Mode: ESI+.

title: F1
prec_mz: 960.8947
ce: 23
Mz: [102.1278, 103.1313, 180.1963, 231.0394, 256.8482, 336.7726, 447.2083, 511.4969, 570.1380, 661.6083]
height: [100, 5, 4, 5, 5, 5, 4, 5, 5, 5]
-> Composition C61H118NO6+; not identified further. Likely class: Glycerolipids. A better scan would help confirm this. Elutes at 14.0 min.

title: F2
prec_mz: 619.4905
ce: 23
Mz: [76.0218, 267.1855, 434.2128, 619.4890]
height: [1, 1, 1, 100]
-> Best ion formula, uncertain: C36H68NaO6+. A better scan would help confirm this. Elutes at 13.9 min.

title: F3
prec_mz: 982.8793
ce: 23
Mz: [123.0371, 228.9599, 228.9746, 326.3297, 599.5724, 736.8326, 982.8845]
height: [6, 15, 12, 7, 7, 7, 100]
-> Best ion formula, uncertain: C63H116NO6+. A better scan would help confirm this. Elutes at 14.0 min.

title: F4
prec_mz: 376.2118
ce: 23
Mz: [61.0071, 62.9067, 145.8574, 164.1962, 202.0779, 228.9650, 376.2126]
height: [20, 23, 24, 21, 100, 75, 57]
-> Best ion formula, uncertain: C21H30NO5+. A better scan would help confirm this. Elutes at 13.9 min.

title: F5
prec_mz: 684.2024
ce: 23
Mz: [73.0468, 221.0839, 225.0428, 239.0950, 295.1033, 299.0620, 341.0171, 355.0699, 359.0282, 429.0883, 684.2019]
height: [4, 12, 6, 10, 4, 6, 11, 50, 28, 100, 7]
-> Reads as siloxane background ion. Elutes at 13.9 min.

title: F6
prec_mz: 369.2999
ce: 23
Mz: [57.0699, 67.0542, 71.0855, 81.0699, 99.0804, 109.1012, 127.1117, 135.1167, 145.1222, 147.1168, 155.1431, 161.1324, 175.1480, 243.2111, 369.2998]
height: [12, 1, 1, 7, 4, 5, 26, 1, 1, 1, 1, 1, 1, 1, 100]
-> Best ion formula, uncertain: C22H41O4+. Elutes at 14.1 min.
Annotated peaks: m/z 57.0699 C4H9+ | m/z 67.0542 C5H7+ | m/z 71.0855 C5H11+ | m/z 81.0699 C6H9+ | m/z 99.0804 C6H11O+ | m/z 109.1012 C8H13+ | m/z 127.1117 C8H15O+ | m/z 135.1167 C10H15+ | m/z 145.1222 C8H17O2+ | m/z 147.1168 C11H15+ | m/z 155.1431 C10H19O+ | m/z 161.1324 C12H17+ | m/z 175.1480 C13H19+ | m/z 369.2998 C22H41O4+ precursor

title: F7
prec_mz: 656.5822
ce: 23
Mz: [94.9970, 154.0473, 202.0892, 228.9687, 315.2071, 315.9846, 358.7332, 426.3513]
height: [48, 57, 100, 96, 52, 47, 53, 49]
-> Best ion formula, uncertain: C39H78NO6+. Some main peaks are unassigned, so the spectrum may be mixed. Elutes at 14.0 min.

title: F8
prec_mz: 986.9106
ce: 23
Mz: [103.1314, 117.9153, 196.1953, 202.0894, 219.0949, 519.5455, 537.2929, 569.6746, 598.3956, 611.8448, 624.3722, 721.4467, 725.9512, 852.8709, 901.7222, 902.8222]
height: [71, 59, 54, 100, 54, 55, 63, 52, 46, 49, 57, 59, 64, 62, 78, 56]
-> Best ion formula, uncertain: C63H120NO6+. Some main peaks are unassigned, so the spectrum may be mixed. Elutes at 14.1 min.

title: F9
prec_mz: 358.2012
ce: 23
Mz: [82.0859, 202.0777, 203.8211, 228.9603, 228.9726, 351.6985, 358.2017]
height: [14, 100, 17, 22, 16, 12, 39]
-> Best ion formula, uncertain: C21H28NO4+. This ion alone may not settle the call. Elutes at 14.1 min.

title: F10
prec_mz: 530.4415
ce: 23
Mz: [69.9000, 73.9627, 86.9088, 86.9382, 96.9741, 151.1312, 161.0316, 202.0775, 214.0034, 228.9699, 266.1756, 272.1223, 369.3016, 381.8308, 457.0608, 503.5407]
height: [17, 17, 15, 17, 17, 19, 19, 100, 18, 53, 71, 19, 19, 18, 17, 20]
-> Composition C30H60NO6+; not identified further. A better scan would help confirm this. Some main peaks are unassigned, so the spectrum may be mixed. Elutes at 14.1 min.

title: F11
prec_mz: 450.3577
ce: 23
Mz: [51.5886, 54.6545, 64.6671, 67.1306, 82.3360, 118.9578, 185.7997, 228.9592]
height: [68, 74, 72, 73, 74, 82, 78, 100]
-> Best ion formula, uncertain: C27H48NO4+. Some main peaks are unassigned, so the spectrum may be mixed. Elutes at 14.0 min.

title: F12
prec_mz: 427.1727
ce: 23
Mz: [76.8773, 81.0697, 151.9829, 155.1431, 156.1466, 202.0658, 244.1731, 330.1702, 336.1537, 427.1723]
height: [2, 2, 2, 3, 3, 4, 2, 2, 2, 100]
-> Best ion formula, uncertain: C22H28NaO7+. This ion alone may not settle the call. Elutes at 13.9 min.

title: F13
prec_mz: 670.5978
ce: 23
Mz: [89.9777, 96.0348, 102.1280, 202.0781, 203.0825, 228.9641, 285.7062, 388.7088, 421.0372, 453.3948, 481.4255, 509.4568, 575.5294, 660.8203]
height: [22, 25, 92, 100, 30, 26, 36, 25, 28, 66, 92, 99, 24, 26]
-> Composition C40H80NO6+; not identified further. Likely class: Glycerolipids. Elutes at 14.1 min.
Annotated peaks: m/z 453.3948 C28H53O4+ | m/z 481.4255 C30H57O4+ | m/z 509.4568 C32H61O4+

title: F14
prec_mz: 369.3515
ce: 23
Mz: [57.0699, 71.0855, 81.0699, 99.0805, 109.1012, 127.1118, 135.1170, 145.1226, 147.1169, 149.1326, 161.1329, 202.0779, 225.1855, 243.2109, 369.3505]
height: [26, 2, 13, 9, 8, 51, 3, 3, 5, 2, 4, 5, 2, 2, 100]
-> Composition C27H45+; not identified further. A better scan would help confirm this. The spectrum may be mixed. Elutes at 14.1 min.

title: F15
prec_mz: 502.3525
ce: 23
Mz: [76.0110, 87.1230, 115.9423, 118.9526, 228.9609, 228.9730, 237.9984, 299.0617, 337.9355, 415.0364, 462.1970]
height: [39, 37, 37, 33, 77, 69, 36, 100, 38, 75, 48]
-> Reads as siloxane background ion. A better scan would help confirm this. Elutes at 14.0 min.

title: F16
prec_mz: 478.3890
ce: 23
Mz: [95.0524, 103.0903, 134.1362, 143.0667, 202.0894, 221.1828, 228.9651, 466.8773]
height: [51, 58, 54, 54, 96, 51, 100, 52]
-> Best ion formula, uncertain: C29H52NO4+. A better scan would help confirm this. Some main peaks are unassigned, so the spectrum may be mixed. The spectrum may be mixed. Elutes at 13.9 min.

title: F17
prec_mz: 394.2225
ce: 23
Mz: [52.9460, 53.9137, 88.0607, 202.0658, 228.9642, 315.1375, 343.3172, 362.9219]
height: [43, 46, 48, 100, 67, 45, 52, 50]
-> Best ion formula, uncertain: C21H32NO6+. A better scan would help confirm this. Elutes at 14.0 min.

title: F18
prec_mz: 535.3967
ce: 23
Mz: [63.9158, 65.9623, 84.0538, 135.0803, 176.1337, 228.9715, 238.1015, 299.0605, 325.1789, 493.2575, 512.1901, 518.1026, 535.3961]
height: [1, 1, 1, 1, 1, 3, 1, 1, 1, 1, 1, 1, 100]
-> Best ion formula, uncertain: C30H56NaO6+. This ion alone may not settle the call. Elutes at 14.0 min.

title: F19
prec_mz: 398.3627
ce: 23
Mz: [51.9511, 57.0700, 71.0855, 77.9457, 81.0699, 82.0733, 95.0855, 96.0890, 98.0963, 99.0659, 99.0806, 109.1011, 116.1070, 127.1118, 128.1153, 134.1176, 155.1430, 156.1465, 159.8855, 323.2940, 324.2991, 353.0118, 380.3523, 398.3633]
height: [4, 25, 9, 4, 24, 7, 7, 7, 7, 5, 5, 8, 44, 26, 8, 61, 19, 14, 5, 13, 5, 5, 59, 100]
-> Tentatively the lipid FA 18:1 amide of diisopropanolamine (C24H47NO3, [M+H]+). The spectrum may be mixed. Elutes at 13.9 min.
Annotated peaks: m/z 57.0700 C4H9+ | m/z 71.0855 C5H11+ | m/z 81.0699 C6H9+ | m/z 95.0855 C7H11+ | m/z 98.0963 C6H12N+ | m/z 99.0806 C6H11O+ | m/z 109.1011 C8H13+ | m/z 116.1070 C6H14NO+ | m/z 127.1118 C8H15O+ | m/z 134.1176 C6H16NO2+ | m/z 155.1430 C10H19O+ | m/z 323.2940 C21H39O2+ | m/z 380.3523 C24H46NO2+ | m/z 398.3633 C24H48NO3+ precursor

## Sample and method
Organism or sample type: Homo sapiens
Acquired on: Thermo Orbitrap Exploris 240
Run details: strain: HFF-hTERT fibroblasts; treatment: mock infection; time: 24 hours post infection; material: cultured fibroblast cells; infection status: Uninfected
Dataset: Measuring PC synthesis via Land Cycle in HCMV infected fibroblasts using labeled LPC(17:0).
